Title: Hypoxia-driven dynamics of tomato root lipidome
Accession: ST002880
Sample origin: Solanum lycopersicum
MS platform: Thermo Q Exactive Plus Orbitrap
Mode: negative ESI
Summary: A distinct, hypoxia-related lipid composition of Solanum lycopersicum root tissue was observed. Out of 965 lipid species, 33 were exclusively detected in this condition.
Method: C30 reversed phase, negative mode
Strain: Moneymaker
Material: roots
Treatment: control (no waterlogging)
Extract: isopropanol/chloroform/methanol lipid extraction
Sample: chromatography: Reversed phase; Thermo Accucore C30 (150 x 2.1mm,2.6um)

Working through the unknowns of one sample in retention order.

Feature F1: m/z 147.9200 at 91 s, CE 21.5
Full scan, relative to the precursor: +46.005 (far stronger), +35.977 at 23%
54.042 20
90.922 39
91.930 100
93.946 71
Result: Reads as inorganic or metal-containing ion. (p = 0.80)

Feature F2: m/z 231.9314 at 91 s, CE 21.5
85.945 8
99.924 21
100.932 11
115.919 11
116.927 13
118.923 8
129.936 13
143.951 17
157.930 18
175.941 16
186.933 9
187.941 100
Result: Reads as inorganic or metal-containing ion. (p = 0.80)

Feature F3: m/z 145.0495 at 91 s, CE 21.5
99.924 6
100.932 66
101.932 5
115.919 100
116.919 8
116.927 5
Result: Reads as inorganic or metal-containing ion. (p = 0.80) The spectrum may be mixed.

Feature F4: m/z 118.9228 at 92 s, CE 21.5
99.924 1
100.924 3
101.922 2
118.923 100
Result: Reads as inorganic or metal-containing ion. (p = 0.80)

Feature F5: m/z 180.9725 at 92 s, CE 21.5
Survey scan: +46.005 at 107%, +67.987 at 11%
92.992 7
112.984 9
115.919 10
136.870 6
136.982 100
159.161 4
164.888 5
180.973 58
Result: Reads as inorganic or metal-containing ion. (p = 0.80)

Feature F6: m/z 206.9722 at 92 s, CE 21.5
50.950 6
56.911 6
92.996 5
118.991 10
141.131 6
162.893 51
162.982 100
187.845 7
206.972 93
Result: Reads as inorganic or metal-containing ion. (p = 0.80)

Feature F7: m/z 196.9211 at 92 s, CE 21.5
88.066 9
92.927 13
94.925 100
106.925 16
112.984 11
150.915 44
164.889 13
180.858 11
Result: Reads as inorganic or metal-containing ion. A better scan would help confirm this. (p = 0.78)

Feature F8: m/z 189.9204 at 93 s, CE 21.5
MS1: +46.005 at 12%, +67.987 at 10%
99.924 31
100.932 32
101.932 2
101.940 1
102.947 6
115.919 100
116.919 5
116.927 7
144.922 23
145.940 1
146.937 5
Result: Reads as inorganic or metal-containing ion. (p = 0.80)

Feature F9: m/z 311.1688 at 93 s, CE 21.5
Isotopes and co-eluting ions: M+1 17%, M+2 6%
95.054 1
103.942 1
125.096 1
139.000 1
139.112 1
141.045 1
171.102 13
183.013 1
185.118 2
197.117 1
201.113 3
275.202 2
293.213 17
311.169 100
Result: Best ion formula, uncertain: C17H27O3S-. A better scan would help confirm this.

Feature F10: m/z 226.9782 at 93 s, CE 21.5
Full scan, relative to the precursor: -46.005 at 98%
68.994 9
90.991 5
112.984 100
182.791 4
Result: Reads as inorganic or metal-containing ion. (p = 0.65)

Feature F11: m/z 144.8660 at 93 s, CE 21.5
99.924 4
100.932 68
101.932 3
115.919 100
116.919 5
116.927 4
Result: Reads as inorganic or metal-containing ion. (p = 0.80) The spectrum may be mixed.

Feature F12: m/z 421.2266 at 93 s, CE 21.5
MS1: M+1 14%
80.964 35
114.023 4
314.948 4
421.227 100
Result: Best ion formula, uncertain: C20H37O7S-.

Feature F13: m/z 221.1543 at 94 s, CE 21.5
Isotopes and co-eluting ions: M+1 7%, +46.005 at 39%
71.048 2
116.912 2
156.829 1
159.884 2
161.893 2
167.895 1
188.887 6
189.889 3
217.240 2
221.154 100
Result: Reads as inorganic or metal-containing ion. A better scan would help confirm this. (p = 0.78)

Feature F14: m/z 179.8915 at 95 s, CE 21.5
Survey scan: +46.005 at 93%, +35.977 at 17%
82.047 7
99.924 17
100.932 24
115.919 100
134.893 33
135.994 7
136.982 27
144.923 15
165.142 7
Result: Reads as inorganic or metal-containing ion. (p = 0.80)

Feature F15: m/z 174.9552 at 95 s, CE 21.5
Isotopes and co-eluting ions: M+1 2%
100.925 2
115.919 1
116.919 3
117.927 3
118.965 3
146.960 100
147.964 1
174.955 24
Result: Reads as inorganic or metal-containing ion. (p = 0.80)

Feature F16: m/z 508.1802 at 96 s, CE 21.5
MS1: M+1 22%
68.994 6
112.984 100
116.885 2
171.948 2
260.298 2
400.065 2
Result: Best ion formula, uncertain: C22H31NNaO11-. Another ion of the same compound would help confirm this.

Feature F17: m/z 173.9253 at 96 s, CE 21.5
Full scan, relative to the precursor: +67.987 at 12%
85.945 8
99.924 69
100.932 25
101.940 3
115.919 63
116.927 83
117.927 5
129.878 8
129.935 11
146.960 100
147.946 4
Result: Reads as inorganic or metal-containing ion. (p = 0.80)

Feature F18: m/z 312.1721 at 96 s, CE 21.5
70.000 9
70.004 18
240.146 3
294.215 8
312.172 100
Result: Best ion formula, uncertain: C17H27O3S-. What was isolated is the M+1 isotope of that ion.

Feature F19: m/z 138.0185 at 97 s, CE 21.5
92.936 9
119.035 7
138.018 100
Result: Reads as inorganic or metal-containing ion. A better scan would help confirm this. (p = 0.78)
